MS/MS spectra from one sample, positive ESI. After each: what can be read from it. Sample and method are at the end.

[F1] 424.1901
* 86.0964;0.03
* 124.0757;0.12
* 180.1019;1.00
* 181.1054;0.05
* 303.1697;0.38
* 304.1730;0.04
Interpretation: Tentative formulas, best first: C20H30N3O5S+ 0.56. If right, neutral C20H29N3O5S, [M+H]+. Assuming C20H30N3O5S+: fragment formulas: 303.1697 C17H23N2O3+, 180.1019 C10H14NO2+, 124.0757 C7H10NO+. RT = 3.2 min

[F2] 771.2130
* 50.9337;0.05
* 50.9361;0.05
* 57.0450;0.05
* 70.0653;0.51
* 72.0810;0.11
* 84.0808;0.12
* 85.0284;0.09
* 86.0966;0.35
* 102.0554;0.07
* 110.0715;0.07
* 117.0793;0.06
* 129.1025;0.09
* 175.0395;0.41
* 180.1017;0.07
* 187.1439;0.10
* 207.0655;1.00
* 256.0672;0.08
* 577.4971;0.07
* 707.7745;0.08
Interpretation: By mass alone: 129.1025 C6H13N2O+, 110.0715 C5H8N3+, 102.0554 C4H8NO2+, 86.0966 C5H12N+, 85.0284 C4H5O2+, 84.0808 C5H10N+, 72.0810 C4H10N+, 70.0653 C4H8N+, 57.0450 C2H5N2+. Often a marker: 86.0966 (leucine or isoleucine immonium), 70.0653 (proline immonium); isomers are possible. RT = 3.2 min

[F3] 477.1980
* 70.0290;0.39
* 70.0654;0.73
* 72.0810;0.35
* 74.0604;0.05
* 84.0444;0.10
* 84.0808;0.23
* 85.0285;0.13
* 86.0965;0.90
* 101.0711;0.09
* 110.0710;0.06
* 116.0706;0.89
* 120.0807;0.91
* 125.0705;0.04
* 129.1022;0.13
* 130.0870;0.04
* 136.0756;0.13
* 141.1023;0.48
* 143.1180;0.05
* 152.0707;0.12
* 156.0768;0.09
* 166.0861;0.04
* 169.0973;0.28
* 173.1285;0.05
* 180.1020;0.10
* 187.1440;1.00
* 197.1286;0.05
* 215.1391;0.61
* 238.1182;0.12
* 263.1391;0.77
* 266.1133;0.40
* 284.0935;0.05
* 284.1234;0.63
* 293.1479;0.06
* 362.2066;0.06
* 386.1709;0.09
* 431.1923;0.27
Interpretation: Tentative formulas, best first: C22H29N4O8+ 0.31. Precursor loses CH2O2 to 431.1923. By mass alone: 169.0973 C8H13N2O2+, 156.0768 C6H10N3O2+, 152.0707 C8H10NO2+, 143.1180 C7H15N2O+, 141.1023 C7H13N2O+, 136.0756 C8H10NO+, 129.1022 C6H13N2O+, 120.0807 C8H10N+, 116.0706 C5H10NO2+, 110.0710 C5H8N3+, 101.0711 C4H9N2O+, 86.0965 C5H12N+, 85.0285 C4H5O2+, 84.0808 C5H10N+, 84.0444 C4H6NO+, 74.0604 C3H8NO+, 72.0810 C4H10N+, 70.0654 C4H8N+, 70.0290 C3H4NO+. Often a marker: 120.0807 (phenylalanine immonium), 86.0965 (leucine or isoleucine immonium), 84.0808 (lysine or pipecolate immonium); isomers are possible. RT = 3.1 min

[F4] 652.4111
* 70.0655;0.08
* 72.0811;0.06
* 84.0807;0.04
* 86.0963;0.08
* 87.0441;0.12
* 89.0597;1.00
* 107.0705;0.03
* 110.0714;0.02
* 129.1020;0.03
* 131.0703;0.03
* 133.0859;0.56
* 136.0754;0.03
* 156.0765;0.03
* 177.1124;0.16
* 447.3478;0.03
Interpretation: Likely HO-PEG14-OH, OCCOCCOCCOCCOCCOCCOCCOCCOCCOCCOCCOCCOCCOCCO (C28H58O15, [M+NH4]+). Likely class: Organooxygen compounds. (p = 0.84). RT = 3.1 min.
Chance of each structure for C28H58O15 [M+NH4]+: HO-PEG14-OH, OCCOCCOCCOCCOCCOCCOCCOCCOCCOCCOCCOCCOCCOCCO (84%); other (16%)
Fragment ions: 87.0441: C4H7O2+; 89.0597: C4H9O2+ (piece *CCOCCO); 133.0859: C6H13O3+ (piece *CCOCCOCCO); 177.1124: C8H17O4+ (piece *CCOCCOCCOCCO)

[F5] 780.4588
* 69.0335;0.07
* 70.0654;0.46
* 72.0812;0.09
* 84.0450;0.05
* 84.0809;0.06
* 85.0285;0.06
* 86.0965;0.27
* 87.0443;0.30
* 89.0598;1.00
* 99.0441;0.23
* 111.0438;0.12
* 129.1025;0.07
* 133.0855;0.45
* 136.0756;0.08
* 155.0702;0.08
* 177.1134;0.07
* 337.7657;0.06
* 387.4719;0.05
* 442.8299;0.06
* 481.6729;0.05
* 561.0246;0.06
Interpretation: By mass alone: 155.0702 C8H11O3+, 136.0756 C8H10NO+, 129.1025 C6H13N2O+, 111.0438 C6H7O2+, 99.0441 C5H7O2+, 89.0598 C4H9O2+, 87.0443 C4H7O2+, 86.0965 C5H12N+, 85.0285 C4H5O2+, 84.0809 C5H10N+, 72.0812 C4H10N+, 70.0654 C4H8N+, 69.0335 C4H5O+. Often a marker: 89.0598 (polyethylene glycol unit), 86.0965 (leucine or isoleucine immonium), 70.0654 (proline immonium); isomers are possible. RT = 3.2 min

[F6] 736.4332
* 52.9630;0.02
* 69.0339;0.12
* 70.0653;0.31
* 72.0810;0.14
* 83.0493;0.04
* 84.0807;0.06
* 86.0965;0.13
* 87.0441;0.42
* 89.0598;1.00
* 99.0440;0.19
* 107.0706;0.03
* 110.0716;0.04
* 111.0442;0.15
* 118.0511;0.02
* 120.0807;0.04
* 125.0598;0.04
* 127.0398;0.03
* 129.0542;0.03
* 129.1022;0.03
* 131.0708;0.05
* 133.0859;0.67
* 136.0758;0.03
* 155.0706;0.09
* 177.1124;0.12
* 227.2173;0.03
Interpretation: Tentative composition C32H66NO17+. (p = 0.88). RT = 3.2 min.
Fragment ions: 69.0339: C4H5O+; 87.0441: C4H7O2+; 89.0598: C4H9O2+; 99.0440: C5H7O2+; 111.0442: C6H7O2+; 131.0708: C6H11O3+; 133.0859: C6H13O3+; 155.0706: C8H11O3+; 177.1124: C8H17O4+

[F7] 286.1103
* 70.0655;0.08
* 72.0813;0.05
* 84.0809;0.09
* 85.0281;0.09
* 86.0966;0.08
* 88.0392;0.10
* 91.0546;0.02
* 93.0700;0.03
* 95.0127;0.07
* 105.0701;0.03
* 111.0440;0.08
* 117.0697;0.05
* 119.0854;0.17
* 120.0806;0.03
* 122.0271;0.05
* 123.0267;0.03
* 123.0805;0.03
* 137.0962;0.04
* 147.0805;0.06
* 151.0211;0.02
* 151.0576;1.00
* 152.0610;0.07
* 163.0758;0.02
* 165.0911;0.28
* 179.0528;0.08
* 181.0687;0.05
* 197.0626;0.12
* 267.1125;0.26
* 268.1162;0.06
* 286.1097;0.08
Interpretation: Tentative composition C13H20NO4S+. (p = 0.80). RT = 3.1 min.
Fragment ions: 70.0655: C4H8N+; 72.0813: C4H10N+; 84.0809: C5H10N+; 85.0281: C4H5O2+; 86.0966: C5H12N+; 88.0392: C3H6NO2+; 95.0127: C5H3O2+; 111.0440: C6H7O2+; 117.0697: C9H9+; 119.0854: C9H11+; 122.0271: C3H8NO2S+; 137.0962: C9H13O+; 147.0805: C10H11O+; 151.0576: C9H11S+; 165.0911: C10H13O2+; 179.0528: C10H11OS+; 181.0687: C10H13OS+; 197.0626: C10H13O2S+; 286.1097: precursor

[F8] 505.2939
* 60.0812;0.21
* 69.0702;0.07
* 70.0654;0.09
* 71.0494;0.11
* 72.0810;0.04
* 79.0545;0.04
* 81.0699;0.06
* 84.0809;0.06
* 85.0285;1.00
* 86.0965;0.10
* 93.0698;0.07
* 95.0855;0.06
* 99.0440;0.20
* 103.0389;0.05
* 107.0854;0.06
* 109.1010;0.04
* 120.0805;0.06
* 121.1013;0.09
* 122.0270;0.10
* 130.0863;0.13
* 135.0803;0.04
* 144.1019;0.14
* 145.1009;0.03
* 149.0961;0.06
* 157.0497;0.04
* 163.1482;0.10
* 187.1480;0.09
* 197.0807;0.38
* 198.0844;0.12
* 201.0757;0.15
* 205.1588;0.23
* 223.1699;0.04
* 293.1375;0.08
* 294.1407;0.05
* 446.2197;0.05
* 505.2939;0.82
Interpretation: Tentative formulas, best first: C24H45N2O7S+ 0.27. By mass alone: 163.1482 C12H19+, 149.0961 C10H13O+, 144.1019 C7H14NO2+, 130.0863 C6H12NO2+, 121.1013 C9H13+, 120.0805 C8H10N+, 107.0854 C8H11+, 99.0440 C5H7O2+, 95.0855 C7H11+, 93.0698 C7H9+, 86.0965 C5H12N+, 85.0285 C4H5O2+, 84.0809 C5H10N+, 81.0699 C6H9+, 71.0494 C4H7O+, 70.0654 C4H8N+, 69.0702 C5H9+, 60.0812 C3H10N+. Often a marker: 85.0285 (the acylcarnitine marker); isomers are possible. RT = 3.3 min

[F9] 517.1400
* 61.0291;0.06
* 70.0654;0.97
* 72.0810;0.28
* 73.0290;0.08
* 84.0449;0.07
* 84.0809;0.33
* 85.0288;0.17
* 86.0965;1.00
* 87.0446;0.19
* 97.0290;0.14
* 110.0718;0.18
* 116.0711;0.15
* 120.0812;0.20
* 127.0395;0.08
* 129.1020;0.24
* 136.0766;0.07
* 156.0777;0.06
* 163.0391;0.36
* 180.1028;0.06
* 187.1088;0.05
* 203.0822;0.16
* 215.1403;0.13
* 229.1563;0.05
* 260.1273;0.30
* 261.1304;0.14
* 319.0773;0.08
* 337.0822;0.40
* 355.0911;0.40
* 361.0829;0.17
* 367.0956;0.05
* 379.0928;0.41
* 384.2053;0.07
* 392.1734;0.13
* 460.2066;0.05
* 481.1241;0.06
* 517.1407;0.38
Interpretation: Tentative formulas, best first: C19H25N4O13+ 0.38; C31H21N2O6+ 0.38. By mass alone: 127.0395 C6H7O3+, 120.0812 C8H10N+, 116.0711 C5H10NO2+, 97.0290 C5H5O2+, 87.0446 C4H7O2+, 86.0965 C5H12N+, 85.0288 C4H5O2+, 84.0809 C5H10N+, 84.0449 C4H6NO+, 73.0290 C3H5O2+, 72.0810 C4H10N+, 70.0654 C4H8N+, 61.0291 C2H5O2+. Often a marker: 120.0812 (phenylalanine immonium), 86.0965 (leucine or isoleucine immonium), 84.0809 (lysine or pipecolate immonium); isomers are possible. RT = 3.2 min

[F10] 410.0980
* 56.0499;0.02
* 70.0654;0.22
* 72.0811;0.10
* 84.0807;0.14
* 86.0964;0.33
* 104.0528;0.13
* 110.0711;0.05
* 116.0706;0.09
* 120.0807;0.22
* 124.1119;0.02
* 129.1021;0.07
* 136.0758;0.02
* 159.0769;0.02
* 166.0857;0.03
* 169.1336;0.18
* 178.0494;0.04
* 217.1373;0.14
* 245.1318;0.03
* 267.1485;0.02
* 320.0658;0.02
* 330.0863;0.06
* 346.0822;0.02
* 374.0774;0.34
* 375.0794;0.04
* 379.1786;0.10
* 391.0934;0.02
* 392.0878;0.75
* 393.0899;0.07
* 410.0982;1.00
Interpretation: C20H16N3O7+; most likely C20H15N3O7 as [M+H]+. No structure assigned. This scan alone may not settle the call. (p = 0.89). RT = 3.1 min.
Fragment ions: 70.0654: C4H8N+; 110.0711: C5H8N3+; 120.0807: C8H10N+; 178.0494: C9H8NO3+; 330.0863: C19H12N3O3+; 374.0774: C20H12N3O5+; 392.0878: C20H14N3O6+; 410.0982: precursor

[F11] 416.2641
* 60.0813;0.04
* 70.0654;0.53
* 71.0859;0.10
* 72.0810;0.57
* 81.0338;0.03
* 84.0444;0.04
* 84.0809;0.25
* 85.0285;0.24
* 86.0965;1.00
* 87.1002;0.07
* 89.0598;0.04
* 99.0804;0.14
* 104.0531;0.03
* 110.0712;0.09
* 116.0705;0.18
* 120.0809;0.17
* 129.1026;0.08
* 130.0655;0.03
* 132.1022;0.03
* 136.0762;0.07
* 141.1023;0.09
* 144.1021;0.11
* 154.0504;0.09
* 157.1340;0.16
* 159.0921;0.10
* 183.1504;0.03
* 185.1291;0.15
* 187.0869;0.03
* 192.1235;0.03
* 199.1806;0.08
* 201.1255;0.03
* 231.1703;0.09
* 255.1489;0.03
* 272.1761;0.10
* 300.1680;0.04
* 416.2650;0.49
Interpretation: By mass alone: 159.0921 C10H11N2+, 157.1340 C8H17N2O+, 154.0504 C7H8NO3+, 144.1021 C7H14NO2+, 141.1023 C7H13N2O+, 136.0762 C8H10NO+, 129.1026 C6H13N2O+, 120.0809 C8H10N+, 116.0705 C5H10NO2+, 110.0712 C5H8N3+, 99.0804 C6H11O+, 86.0965 C5H12N+, 85.0285 C4H5O2+, 84.0809 C5H10N+, 72.0810 C4H10N+, 71.0859 C5H11+, 70.0654 C4H8N+. Often a marker: 120.0809 (phenylalanine immonium), 86.0965 (leucine or isoleucine immonium), 85.0285 (the acylcarnitine marker); isomers are possible. RT = 3.1 min

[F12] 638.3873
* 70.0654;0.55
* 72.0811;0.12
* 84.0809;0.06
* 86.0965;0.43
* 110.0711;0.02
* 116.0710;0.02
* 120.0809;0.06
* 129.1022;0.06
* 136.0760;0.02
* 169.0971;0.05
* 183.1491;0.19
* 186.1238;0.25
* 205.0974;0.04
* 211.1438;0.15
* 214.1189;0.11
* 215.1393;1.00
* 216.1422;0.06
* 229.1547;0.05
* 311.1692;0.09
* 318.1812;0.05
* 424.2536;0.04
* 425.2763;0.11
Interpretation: C30H52N7O8+; most likely C30H51N7O8 as [M+H]+. No structure assigned. Likely class: Polypeptides. (p = 0.86). RT = 3.2 min.
Fragment ions: 70.0654: C4H8N+; 72.0811: C4H10N+; 84.0809: C5H10N+; 86.0965: C5H12N+; 120.0809: C8H10N+; 129.1022: C6H13N2O+; 169.0971: C8H13N2O2+; 183.1491: C10H19N2O+; 186.1238: C8H16N3O2+; 205.0974: C11H13N2O2+; 211.1438: C11H19N2O2+; 214.1189: C9H16N3O3+; 215.1393: C10H19N2O3+; 229.1547: C11H21N2O3+; 311.1692: C13H27O8+; 318.1812: C17H24N3O3+; 425.2763: C21H37N4O5+

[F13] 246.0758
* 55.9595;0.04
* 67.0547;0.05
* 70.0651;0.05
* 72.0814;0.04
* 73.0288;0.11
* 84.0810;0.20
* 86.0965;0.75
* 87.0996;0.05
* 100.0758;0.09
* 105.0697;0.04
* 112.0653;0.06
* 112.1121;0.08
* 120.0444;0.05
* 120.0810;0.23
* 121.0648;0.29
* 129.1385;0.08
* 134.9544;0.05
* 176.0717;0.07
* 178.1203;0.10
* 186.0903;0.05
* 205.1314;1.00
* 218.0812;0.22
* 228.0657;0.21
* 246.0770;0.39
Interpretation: Precursor loses H2O to 228.0657, CO to 218.0812. By mass alone: 121.0648 C8H9O+, 120.0810 C8H10N+, 100.0758 C5H10NO+, 86.0965 C5H12N+, 84.0810 C5H10N+, 73.0288 C3H5O2+, 67.0547 C5H7+. Often a marker: 120.0810 (phenylalanine immonium), 86.0965 (leucine or isoleucine immonium), 84.0810 (lysine or pipecolate immonium); isomers are possible. RT = 3.2 min

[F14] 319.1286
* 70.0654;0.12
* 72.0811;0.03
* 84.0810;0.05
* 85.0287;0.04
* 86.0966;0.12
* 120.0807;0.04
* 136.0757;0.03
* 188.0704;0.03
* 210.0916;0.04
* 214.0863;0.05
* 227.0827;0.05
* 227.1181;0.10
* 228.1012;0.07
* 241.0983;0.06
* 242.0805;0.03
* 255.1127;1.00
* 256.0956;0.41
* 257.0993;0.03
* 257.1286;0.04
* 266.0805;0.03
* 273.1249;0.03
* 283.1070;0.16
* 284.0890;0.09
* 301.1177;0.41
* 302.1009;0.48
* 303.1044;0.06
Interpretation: C16H19N2O5+; most likely C16H18N2O5 as [M+H]+. No structure assigned. (p = 0.88). RT = 3.2 min.
Chance of each structure for C16H18N2O5 [M+H]+: C=CC1=C(C)C(=O)NC1=CC1(O)NC(=O)C(CCC(=O)O)=C1C (16%); C=CC1=C(C)C(=O)NC1(O)C=C1NC(=O)C(CCC(=O)O)=C1C (15%); C=CC1=C(C)C(O)(C=C2NC(=O)C(CCC(=O)O)=C2C)NC1=O (12%); C=CC1=C(C)C(=CC2(O)NC(=O)C(CCC(=O)O)=C2C)NC1=O (12%); other (45%)
Fragment ions: 70.0654: C4H8N+; 84.0810: C5H10N+; 86.0966: C5H12N+; 210.0916: C14H12NO+; 214.0863: C13H12NO2+; 227.1181: C14H15N2O+; 228.1012: C14H14NO2+; 255.1127: C15H15N2O2+; 257.1286: C15H17N2O2+; 283.1070: C16H15N2O3+; 301.1177: C16H17N2O4+

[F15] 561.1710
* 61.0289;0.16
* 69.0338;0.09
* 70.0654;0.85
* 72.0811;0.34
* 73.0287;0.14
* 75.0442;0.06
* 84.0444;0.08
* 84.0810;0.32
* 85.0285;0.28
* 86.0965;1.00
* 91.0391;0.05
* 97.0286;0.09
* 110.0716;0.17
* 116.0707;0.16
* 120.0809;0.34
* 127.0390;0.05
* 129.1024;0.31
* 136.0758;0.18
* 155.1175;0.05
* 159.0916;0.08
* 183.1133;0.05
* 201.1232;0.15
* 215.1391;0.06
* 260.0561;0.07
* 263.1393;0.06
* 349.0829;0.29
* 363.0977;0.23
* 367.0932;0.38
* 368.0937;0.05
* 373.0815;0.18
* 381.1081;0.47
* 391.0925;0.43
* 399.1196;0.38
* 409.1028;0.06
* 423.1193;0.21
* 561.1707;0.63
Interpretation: Tentative formulas, best first: C18H35N4O12P2+ 0.14. Precursor loses C6H10O5 to 399.1196, C6H12O6 to 381.1081. By mass alone: 159.0916 C10H11N2+, 136.0758 C8H10NO+, 129.1024 C6H13N2O+, 120.0809 C8H10N+, 116.0707 C5H10NO2+, 97.0286 C5H5O2+, 91.0391 C3H7O3+, 86.0965 C5H12N+, 85.0285 C4H5O2+, 84.0810 C5H10N+, 84.0444 C4H6NO+, 75.0442 C3H7O2+, 73.0287 C3H5O2+, 72.0811 C4H10N+, 70.0654 C4H8N+, 69.0338 C4H5O+, 61.0289 C2H5O2+. Often a marker: 136.0758 (tyrosine immonium), 120.0809 (phenylalanine immonium), 86.0965 (leucine or isoleucine immonium); isomers are possible. RT = 3.1 min

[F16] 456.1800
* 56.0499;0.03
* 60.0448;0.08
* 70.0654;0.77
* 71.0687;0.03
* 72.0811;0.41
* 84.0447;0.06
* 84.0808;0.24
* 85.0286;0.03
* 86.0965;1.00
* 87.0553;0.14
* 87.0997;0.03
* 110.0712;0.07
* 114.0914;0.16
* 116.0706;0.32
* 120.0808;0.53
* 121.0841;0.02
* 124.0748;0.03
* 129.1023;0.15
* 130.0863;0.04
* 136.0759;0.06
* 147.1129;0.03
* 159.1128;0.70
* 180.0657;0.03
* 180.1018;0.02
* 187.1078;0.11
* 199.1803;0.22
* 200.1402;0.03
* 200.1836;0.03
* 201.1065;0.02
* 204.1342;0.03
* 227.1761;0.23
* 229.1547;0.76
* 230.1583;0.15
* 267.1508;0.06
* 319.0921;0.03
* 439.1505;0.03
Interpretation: Tentative formulas, best first: C20H30N3O7S+ 0.63; C16H30N3O12+ 0.30. If right, neutral C20H29N3O7S, [M+H]+. Assuming C20H30N3O7S+: fragments: 229.1547 C11H21N2O3+, 227.1761 C12H23N2O2+, 199.1803 C11H23N2O+, 187.1078 C8H15N2O3+, 159.1128 C7H15N2O2+, 136.0759 C8H10NO+, 129.1023 C6H13N2O+, 120.0808 C8H10N+, 116.0706 C5H10NO2+, 114.0914 C6H12NO+, 110.0712 C5H8N3+, 87.0553 C3H7N2O+, 86.0965 C5H12N+, 84.0808 C5H10N+, 84.0447 C4H6NO+, 72.0811 C4H10N+, 70.0654 C4H8N+, 60.0448 C2H6NO+. RT = 3.2 min

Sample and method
Species: Homo sapiens
Mass spectrometer: Q Exactive
Preparation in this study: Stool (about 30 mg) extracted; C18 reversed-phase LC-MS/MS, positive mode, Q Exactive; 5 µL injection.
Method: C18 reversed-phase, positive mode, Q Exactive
Material: feces
Clinical group: inflammatory bowel disease
Data set: SEED - Hyperbaric
